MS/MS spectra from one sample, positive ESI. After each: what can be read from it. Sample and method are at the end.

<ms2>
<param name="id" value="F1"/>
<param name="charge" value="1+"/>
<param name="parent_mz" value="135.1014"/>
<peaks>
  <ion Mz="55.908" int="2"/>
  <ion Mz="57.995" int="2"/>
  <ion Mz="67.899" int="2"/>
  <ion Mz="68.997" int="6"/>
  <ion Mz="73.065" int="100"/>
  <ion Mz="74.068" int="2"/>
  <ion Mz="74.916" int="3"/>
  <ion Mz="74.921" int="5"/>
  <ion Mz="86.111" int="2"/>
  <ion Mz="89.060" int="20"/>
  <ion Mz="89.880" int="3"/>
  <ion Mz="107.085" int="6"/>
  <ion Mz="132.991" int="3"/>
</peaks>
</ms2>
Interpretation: Likely 2-(2-Ethoxyethoxy)ethanol, CCOCCOCCO (C6H14O3, [M+H]+). Class: Organooxygen compounds. Observed at 9.8 min.
Candidates for C6H14O3 [M+H]+, with the chance of each: 2-(2-Ethoxyethoxy)ethanol, CCOCCOCCO (0.79) | something else (0.21)
Assigned peaks: 89.060 C4H9O2+ | 73.065 C4H9O+ (*CCOCC)

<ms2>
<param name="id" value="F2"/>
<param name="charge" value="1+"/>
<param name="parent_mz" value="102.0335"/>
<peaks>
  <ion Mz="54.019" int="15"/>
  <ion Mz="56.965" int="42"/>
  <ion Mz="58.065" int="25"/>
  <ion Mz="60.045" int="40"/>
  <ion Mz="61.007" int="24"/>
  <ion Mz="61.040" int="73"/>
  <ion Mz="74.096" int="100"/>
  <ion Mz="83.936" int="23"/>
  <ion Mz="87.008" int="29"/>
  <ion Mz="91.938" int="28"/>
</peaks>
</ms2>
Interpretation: No annotation. Observed at 9.8 min.

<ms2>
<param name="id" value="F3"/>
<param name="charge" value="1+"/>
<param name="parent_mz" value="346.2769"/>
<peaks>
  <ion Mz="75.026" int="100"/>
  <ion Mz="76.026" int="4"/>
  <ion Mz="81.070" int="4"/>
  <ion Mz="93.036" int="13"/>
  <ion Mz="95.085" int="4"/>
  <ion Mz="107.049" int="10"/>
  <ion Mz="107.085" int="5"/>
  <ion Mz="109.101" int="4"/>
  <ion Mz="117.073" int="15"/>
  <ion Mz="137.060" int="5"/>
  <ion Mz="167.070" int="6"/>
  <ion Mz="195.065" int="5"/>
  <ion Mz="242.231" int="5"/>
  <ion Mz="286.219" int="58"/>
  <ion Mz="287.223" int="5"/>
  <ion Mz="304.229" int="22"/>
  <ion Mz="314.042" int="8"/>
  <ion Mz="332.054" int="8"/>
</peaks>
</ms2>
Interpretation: Mass differences fit C3H6 to 304.229. Low-mass fragments fit 107.049 C7H7O+. Formula candidates: C19H40NO2S+, score 0.13. Observed at 9.8 min.

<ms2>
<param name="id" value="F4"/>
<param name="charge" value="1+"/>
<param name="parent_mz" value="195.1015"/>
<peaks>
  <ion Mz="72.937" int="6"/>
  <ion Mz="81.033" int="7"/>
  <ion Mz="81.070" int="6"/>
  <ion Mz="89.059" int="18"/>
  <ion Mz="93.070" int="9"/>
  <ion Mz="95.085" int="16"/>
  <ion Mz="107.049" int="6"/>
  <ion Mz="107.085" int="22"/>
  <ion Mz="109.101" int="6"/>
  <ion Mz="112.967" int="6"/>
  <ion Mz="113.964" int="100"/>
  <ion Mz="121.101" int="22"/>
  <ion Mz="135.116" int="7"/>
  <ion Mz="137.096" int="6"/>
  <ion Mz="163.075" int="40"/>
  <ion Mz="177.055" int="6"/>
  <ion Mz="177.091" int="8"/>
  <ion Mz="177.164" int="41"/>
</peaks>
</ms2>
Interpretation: C11H15O3+; most likely C11H14O3 as [M+H]+. No structure assigned. Some main peaks are unassigned, so the spectrum may be mixed. Observed at 9.9 min.

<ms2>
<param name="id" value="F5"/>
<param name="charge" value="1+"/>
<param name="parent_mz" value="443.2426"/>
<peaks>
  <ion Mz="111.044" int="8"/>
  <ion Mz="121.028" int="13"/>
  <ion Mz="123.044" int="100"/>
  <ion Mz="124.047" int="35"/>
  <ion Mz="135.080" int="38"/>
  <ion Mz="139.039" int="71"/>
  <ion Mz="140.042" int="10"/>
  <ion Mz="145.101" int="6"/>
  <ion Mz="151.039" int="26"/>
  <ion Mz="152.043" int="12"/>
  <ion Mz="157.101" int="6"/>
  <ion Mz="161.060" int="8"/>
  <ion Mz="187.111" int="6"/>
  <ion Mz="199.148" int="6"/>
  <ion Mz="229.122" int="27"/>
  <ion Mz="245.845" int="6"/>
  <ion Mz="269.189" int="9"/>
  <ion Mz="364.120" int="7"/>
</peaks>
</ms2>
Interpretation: Tentative composition C26H35O6+. Observed at 9.9 min.
Assigned peaks: 269.189 C19H25O+ | 229.122 C15H17O2+ | 199.148 C15H19+ | 187.111 C13H15O+ | 161.060 C10H9O2+ | 157.101 C12H13+ | 151.039 C8H7O3+ | 145.101 C11H13+ | 139.039 C7H7O3+ | 135.080 C9H11O+ | 123.044 C7H7O2+ | 121.028 C7H5O2+ | 111.044 C6H7O2+

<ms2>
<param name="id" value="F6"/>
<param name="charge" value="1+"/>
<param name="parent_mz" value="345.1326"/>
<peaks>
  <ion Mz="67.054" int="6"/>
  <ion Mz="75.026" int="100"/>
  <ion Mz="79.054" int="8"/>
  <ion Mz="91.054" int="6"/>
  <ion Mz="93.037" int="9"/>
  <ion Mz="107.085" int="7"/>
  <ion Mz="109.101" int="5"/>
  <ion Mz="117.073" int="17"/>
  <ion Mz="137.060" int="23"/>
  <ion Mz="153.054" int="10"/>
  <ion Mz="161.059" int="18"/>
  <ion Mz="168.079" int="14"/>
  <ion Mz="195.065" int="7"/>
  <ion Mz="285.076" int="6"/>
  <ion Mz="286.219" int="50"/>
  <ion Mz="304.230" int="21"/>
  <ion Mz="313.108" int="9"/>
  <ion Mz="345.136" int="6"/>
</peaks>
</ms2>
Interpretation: Tentative composition C19H21O6+. This scan alone may not settle the call. Some main peaks are unassigned, so the spectrum may be mixed. Observed at 9.9 min.

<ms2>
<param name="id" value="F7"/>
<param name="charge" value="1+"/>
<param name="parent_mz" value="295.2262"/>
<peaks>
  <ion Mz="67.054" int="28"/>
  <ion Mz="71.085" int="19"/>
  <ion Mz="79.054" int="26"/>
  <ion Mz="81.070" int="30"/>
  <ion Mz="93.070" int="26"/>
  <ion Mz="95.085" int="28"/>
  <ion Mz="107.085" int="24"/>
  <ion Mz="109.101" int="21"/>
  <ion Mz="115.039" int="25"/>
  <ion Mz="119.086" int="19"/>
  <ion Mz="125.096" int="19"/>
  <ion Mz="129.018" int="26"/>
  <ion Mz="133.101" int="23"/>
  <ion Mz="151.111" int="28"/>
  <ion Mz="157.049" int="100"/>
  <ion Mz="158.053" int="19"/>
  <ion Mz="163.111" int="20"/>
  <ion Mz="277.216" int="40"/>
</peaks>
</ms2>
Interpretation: C18H31O3+; most likely C18H30O3 as [M+H]+. No structure assigned. Class: Fatty Acyls. Observed at 10.0 min.
Assigned peaks: 277.216 C18H29O2+ | 163.111 C11H15O+ | 151.111 C10H15O+ | 133.101 C10H13+ | 125.096 C8H13O+ | 119.086 C9H11+ | 115.039 C5H7O3+ | 109.101 C8H13+ | 107.085 C8H11+ | 95.085 C7H11+ | 93.070 C7H9+ | 81.070 C6H9+ | 79.054 C6H7+ | 71.085 C5H11+ | 67.054 C5H7+

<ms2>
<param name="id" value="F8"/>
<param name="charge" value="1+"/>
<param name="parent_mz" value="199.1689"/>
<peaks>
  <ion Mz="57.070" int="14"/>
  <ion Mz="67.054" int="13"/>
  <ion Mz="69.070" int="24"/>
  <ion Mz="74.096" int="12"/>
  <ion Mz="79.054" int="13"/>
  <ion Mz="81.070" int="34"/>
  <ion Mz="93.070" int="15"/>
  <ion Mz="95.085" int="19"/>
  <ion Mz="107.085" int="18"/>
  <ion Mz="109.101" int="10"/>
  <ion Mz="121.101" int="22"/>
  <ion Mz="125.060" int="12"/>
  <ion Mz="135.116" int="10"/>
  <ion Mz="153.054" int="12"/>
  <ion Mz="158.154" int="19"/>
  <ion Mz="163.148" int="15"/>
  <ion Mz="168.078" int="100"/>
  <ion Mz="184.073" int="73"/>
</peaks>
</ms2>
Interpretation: Mass differences fit 2 H2O to 163.148. Low-mass fragments fit 158.154 C9H20NO+, 109.101 C8H13+, 95.085 C7H11+, 81.070 C6H9+, 69.070 C5H9+, 67.054 C5H7+, 57.070 C4H9+. Observed at 10.0 min.

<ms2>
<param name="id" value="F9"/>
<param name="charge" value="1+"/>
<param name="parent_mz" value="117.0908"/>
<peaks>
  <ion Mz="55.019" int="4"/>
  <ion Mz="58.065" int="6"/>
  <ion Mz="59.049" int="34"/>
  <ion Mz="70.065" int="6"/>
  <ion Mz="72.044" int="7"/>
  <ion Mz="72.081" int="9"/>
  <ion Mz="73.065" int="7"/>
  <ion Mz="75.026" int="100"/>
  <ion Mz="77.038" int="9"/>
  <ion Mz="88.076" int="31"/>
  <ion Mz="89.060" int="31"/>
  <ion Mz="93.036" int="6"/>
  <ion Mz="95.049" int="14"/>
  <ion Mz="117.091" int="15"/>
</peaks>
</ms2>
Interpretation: Tentative composition C6H13O2+. Some main peaks are unassigned, so the spectrum may be mixed. Observed at 10.0 min.

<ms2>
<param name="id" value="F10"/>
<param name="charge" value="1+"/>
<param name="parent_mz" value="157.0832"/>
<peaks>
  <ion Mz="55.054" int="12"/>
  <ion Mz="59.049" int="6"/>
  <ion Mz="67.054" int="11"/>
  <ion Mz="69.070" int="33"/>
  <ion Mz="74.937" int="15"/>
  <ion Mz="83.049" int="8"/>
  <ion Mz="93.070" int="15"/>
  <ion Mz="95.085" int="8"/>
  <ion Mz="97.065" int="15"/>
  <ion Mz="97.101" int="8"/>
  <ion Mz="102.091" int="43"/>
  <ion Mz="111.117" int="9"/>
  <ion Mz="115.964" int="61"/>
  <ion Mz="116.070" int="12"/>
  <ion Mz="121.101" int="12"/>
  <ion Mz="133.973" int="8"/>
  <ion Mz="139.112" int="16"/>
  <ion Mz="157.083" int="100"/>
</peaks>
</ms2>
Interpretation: Tentative composition C6H14NaO3+. Some main peaks are unassigned, so the spectrum may be mixed. Observed at 10.0 min.

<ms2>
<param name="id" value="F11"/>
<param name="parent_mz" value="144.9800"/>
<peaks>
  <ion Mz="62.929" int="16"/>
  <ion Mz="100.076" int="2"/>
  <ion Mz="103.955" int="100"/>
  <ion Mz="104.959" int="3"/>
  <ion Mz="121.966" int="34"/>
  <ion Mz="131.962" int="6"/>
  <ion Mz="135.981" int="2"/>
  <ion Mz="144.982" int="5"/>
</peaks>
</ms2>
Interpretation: Likely inorganic or metal-containing ion. Observed at 10.0 min.

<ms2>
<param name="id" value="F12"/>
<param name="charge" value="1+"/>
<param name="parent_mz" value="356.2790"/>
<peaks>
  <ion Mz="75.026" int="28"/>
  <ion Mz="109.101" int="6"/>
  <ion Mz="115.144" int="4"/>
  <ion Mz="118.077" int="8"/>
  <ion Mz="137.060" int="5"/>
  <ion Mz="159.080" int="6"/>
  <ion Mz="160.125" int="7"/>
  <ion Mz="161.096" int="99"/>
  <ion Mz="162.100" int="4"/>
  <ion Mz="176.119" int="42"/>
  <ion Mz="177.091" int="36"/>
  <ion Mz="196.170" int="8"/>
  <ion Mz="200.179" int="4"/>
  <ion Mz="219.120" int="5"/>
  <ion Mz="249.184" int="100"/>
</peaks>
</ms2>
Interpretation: Tentative composition C20H38NO4+. Observed at 10.0 min.
Assigned peaks: 196.170 C12H22NO+ | 177.091 C11H13O2+ | 176.119 C12H16O+• | 161.096 C11H13O+ | 159.080 C11H11O+ | 137.060 C8H9O2+ | 109.101 C8H13+

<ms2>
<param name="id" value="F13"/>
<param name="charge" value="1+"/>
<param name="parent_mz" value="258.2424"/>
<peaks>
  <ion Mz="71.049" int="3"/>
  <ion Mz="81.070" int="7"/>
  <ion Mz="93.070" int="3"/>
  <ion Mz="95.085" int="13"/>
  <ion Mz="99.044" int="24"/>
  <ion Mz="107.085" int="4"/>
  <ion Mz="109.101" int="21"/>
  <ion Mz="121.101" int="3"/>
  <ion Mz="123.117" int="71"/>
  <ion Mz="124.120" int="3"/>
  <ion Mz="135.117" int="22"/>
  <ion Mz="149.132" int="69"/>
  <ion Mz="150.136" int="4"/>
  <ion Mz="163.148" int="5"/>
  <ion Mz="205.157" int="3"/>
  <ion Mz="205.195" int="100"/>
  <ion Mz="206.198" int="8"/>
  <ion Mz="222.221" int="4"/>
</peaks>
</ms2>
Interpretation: Tentatively CC(C)(O)C1CCC2(C)CCCC(C)(O)C2C1 (C15H28O2, [M+NH4]+). Observed at 10.1 min.
Candidates for C15H28O2 [M+NH4]+, with the chance of each: CC(C)(O)C1CCC2(C)CCCC(C)(O)C2C1 (0.64) | Auberganol, CC1C(O)CCC2(C)CCC(C(C)(C)O)CC12 (0.05) | Cyclonerodiol, CC(C)=CCCC(C)(O)C1CCC(C)(O)C1C (0.04) | something else (0.27)
Assigned peaks: 222.221 C15H28N+ | 205.195 C15H25+ | 163.148 C12H19+ | 135.117 C10H15+ | 123.117 C9H15+ | 109.101 C8H13+ | 99.044 C5H7O2+ | 95.085 C7H11+ | 81.070 C6H9+

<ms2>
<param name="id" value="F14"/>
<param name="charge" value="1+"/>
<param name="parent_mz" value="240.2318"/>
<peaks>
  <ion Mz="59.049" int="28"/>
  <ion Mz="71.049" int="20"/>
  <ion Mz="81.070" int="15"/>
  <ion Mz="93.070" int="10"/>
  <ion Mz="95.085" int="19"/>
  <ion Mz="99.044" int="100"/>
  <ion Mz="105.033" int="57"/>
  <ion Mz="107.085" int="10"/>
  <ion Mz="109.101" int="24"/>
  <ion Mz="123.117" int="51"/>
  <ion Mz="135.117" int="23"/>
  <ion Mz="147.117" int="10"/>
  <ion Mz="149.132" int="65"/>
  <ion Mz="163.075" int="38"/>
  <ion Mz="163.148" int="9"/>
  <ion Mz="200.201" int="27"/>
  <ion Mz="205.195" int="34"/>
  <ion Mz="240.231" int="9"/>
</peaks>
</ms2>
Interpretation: Tentative composition C15H30NO+. Observed at 10.1 min.

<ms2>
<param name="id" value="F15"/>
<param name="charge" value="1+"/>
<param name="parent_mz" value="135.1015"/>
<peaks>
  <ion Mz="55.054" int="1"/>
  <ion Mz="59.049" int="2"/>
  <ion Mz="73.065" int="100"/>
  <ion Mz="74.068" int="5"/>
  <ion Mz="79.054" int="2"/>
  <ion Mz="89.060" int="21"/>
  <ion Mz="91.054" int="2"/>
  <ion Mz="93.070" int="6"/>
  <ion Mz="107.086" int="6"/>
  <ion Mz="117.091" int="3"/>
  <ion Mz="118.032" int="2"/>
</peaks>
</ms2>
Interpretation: Likely 2-(2-Ethoxyethoxy)ethanol, CCOCCOCCO (C6H14O3, [M+H]+). Class: Organooxygen compounds. Observed at 10.1 min.
Candidates for C6H14O3 [M+H]+, with the chance of each: 2-(2-Ethoxyethoxy)ethanol, CCOCCOCCO (0.80) | something else (0.20)
Assigned peaks: 89.060 C4H9O2+ | 73.065 C4H9O+ (*CCOCC)

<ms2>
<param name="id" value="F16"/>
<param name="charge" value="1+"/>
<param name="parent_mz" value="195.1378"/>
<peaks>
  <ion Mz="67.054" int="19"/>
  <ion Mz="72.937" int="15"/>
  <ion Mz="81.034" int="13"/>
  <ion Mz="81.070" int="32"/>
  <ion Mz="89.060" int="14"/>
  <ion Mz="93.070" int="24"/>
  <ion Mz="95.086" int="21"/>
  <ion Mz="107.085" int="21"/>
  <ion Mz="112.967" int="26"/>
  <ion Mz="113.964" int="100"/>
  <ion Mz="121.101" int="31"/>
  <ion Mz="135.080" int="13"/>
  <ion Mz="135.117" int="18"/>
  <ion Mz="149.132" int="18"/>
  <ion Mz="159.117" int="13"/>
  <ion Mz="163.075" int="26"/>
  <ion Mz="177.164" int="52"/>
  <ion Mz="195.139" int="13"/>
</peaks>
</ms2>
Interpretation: Composition C12H19O2+; not identified further. Observed at 10.1 min.
Assigned peaks: 195.139 precursor | 159.117 C12H15+ | 149.132 C11H17+ | 135.117 C10H15+ | 135.080 C9H11O+ | 121.101 C9H13+ | 107.085 C8H11+ | 95.086 C7H11+ | 93.070 C7H9+ | 81.070 C6H9+ | 81.034 C5H5O+ | 67.054 C5H7+

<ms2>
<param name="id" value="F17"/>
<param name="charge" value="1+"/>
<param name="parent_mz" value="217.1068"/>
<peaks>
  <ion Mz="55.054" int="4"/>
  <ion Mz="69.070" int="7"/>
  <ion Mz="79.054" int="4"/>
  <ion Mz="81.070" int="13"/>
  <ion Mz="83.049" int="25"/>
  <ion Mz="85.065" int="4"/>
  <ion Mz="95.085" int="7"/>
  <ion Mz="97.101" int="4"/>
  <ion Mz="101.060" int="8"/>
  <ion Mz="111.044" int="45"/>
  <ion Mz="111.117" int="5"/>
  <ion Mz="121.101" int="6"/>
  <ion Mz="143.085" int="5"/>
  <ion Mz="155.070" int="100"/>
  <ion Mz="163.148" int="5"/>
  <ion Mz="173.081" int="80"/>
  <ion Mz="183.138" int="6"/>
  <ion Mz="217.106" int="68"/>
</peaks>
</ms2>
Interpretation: Tentatively Lactone G (AA-DEG), O=C1CCCCC(=O)OCCOCCO1 (C10H16O5, [M+H]+). Observed at 10.2 min.
Candidates, with the chance of each: Lactone G (AA-DEG), O=C1CCCCC(=O)OCCOCCO1 as [M+H]+ (0.65) | bis(2-hydroxyethyl) hexanedioate, O=C(CCCCC(=O)OCCO)OCCO as [M+H-H2O]+ (0.07) | 6-[2-(2-hydroxyethoxy)ethoxy]-6-oxohexanoic acid, O=C(O)CCCCC(=O)OCCOCCO as [M+H-H2O]+ (0.06) | something else (0.22)
Assigned peaks: 217.106 precursor | 173.081 C8H13O4+ | 155.070 C8H11O3+ | 121.101 C9H13+ | 111.117 C8H15+ | 111.044 C6H7O2+ | 101.060 C5H9O2+ | 97.101 C7H13+ | 95.085 C7H11+ | 83.049 C5H7O+ | 81.070 C6H9+ | 79.054 C6H7+ | 69.070 C5H9+ | 55.054 C4H7+

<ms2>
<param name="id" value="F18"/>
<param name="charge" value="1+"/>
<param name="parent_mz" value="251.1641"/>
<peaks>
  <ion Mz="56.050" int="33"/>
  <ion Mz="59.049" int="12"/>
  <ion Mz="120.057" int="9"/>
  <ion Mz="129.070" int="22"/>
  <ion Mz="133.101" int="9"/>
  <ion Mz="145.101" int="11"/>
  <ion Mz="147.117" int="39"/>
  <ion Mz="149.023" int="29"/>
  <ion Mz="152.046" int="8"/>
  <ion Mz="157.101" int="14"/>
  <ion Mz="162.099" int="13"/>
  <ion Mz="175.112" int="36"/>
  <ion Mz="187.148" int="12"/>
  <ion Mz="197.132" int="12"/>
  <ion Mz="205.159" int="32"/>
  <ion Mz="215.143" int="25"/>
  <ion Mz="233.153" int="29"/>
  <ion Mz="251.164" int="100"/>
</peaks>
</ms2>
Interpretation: C15H23O3+; most likely C15H22O3 as [M+H]+. No structure assigned. Observed at 10.2 min.
Assigned peaks: 251.164 precursor | 233.153 C15H21O2+ | 215.143 C15H19O+ | 205.159 C14H21O+ | 197.132 C15H17+ | 187.148 C14H19+ | 175.112 C12H15O+ | 157.101 C12H13+ | 152.046 C8H8O3+• | 147.117 C11H15+ | 145.101 C11H13+ | 133.101 C10H13+ | 129.070 C10H9+ | 120.057 C8H8O+• | 59.049 C3H7O+

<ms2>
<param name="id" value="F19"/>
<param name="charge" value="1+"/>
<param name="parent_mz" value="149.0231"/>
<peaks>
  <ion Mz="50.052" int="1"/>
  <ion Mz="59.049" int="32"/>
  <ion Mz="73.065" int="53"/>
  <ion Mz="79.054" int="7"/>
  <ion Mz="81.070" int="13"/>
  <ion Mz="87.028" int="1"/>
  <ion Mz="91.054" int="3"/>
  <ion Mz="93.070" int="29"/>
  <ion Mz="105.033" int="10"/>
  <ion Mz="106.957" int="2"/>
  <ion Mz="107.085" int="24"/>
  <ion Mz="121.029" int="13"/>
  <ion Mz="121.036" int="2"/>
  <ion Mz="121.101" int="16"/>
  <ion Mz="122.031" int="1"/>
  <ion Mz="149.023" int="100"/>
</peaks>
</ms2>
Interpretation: Tentative composition C8H5O3+. This scan alone may not settle the call. Observed at 10.2 min.

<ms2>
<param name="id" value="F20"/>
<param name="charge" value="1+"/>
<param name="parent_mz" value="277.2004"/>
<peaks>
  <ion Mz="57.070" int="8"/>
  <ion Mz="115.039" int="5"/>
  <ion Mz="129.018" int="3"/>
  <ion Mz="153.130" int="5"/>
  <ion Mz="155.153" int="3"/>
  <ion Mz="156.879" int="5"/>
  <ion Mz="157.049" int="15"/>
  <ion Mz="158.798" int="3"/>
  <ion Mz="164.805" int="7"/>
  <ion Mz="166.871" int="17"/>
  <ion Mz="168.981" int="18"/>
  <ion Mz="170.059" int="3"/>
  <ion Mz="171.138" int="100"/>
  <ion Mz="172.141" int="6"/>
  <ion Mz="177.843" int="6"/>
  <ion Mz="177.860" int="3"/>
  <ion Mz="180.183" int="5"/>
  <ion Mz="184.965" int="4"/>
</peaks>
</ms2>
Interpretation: Tentative composition C14H29O5+. Observed at 10.2 min.
Candidates for C14H28O5 [M+H]+, with the chance of each: 2-[2-(2-hydroxyethoxy)ethoxy]ethyl 2-ethylhexanoate, CCCCC(CC)C(=O)OCCOCCOCCO (0.20) | 2-[2-(2-hydroxyethoxy)ethoxy]ethyl octanoate, CCCCCCCC(=O)OCCOCCOCCO (0.16) | 2-[2-(2-hydroxyethoxy)ethoxy]ethyl 6-methylheptanoate, CC(C)CCCCC(=O)OCCOCCOCCO (0.05) | something else (0.59)
Assigned peaks: 171.138 C10H19O2+ | 115.039 C5H7O3+ | 57.070 C4H9+

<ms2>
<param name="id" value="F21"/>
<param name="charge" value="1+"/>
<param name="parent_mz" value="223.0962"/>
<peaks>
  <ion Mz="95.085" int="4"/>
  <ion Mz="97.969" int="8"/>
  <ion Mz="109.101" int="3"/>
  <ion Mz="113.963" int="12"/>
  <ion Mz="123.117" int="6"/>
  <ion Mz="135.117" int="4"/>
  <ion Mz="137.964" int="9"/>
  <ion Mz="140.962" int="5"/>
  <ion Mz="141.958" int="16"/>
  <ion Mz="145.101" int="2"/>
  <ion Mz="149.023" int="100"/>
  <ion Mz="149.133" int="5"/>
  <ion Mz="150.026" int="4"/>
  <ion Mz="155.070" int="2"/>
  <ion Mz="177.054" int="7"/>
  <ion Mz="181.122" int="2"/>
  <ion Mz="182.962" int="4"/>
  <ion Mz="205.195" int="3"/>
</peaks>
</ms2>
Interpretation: Tentatively Diethyl phthalate, CCOC(=O)c1ccccc1C(=O)OCC (C12H14O4, [M+H]+). Class: Benzene and substituted derivatives. Observed at 10.2 min.
Candidates for C12H14O4 [M+H]+, with the chance of each: Diethyl phthalate, CCOC(=O)c1ccccc1C(=O)OCC (0.57) | something else (0.43)
Assigned peaks: 177.054 C10H9O3+ | 149.023 C8H5O3+ | 123.117 C9H15+

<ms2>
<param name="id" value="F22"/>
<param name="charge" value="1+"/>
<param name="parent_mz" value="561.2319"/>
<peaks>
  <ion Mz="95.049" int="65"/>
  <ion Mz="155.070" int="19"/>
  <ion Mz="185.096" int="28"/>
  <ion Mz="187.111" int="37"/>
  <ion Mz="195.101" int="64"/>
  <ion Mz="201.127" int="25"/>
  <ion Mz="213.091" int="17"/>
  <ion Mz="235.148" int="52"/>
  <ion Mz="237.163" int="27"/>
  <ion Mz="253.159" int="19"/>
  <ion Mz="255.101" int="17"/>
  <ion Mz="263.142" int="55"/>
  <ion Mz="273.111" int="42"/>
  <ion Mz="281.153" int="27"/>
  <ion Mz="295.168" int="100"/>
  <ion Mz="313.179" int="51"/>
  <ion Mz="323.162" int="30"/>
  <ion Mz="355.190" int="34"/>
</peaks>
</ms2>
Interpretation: Tentative composition C29H37O11+. Observed at 10.2 min.
Assigned peaks: 355.190 C22H27O4+ | 323.162 C21H23O3+ | 313.179 C20H25O3+ | 295.168 C20H23O2+ | 281.153 C19H21O2+ | 273.111 C16H17O4+ | 263.142 C19H19O+ | 255.101 C16H15O3+ | 253.159 C18H21O+ | 237.163 C18H21+ | 235.148 C18H19+ | 213.091 C14H13O2+ | 201.127 C14H17O+ | 195.101 C11H15O3+ | 187.111 C13H15O+ | 185.096 C13H13O+ | 155.070 C8H11O3+ | 95.049 C6H7O+

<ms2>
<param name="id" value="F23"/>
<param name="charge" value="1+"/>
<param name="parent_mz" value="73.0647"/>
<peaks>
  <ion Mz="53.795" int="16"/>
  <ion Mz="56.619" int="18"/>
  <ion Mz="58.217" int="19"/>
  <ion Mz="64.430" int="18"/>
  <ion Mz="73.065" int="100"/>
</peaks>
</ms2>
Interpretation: Composition C4H9O+; not identified further. Possibly formed in the source. Observed at 10.3 min.

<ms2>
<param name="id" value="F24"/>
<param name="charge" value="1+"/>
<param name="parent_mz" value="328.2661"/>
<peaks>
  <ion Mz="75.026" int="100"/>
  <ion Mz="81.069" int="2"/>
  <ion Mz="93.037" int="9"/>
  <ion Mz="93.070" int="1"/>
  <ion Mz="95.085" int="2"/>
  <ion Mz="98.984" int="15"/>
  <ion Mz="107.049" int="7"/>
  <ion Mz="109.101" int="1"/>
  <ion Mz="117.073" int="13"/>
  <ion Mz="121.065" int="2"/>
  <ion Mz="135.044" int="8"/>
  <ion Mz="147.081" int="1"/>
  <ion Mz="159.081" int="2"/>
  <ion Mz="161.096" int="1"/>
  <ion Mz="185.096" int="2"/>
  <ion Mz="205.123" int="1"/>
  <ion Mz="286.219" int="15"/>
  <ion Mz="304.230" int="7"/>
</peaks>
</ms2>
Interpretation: Mass differences fit C3H6 to 286.219. Low-mass fragments fit 107.049 C7H7O+. Formula candidates: C19H38NOS+, score 0.12. Observed at 10.3 min.

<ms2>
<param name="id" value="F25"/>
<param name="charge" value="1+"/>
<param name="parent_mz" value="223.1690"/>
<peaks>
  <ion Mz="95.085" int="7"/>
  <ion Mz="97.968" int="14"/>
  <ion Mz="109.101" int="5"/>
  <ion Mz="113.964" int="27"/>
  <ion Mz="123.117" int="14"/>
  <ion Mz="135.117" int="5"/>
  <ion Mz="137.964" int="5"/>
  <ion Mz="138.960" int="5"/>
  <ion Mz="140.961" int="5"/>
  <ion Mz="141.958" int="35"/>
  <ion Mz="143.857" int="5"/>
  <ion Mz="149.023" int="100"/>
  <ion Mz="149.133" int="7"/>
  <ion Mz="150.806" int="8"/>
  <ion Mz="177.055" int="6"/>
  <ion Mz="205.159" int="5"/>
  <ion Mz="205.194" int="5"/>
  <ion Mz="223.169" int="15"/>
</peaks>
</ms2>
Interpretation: Composition C14H23O2+; not identified further. This scan alone may not settle the call. Some main peaks are unassigned, so the spectrum may be mixed. Observed at 10.3 min.

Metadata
Organisms in the study include: Bacteria, Fungi
Mass spectrometer: Q Exactive Plus
Extract: 50% methanol soak
Material: wood shavings extract
Method: reverse phase LC-MS/MS, Q Exactive Plus
Dataset: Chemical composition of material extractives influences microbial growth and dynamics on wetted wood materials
